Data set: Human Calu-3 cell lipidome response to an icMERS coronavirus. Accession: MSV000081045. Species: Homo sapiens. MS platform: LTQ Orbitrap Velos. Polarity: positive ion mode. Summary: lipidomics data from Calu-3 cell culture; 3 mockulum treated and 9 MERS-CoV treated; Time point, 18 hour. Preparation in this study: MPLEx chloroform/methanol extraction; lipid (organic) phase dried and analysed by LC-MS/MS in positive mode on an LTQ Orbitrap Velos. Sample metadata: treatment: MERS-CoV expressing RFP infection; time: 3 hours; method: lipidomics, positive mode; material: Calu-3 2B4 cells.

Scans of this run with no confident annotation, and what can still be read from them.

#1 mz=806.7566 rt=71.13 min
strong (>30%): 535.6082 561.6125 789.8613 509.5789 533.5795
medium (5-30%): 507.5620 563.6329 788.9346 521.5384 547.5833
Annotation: Ion formula probably C51H100NO5+. This scan alone may not settle the call.

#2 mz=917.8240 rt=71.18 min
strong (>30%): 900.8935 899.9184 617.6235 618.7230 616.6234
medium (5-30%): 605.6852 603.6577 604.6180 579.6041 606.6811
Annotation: Ion formula probably C57H109N2O6+. This scan alone may not settle the call.

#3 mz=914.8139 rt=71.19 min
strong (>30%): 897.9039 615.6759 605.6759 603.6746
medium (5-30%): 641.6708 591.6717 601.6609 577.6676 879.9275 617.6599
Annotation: Ion formula probably C58H108NO6+. This scan alone may not settle the call.
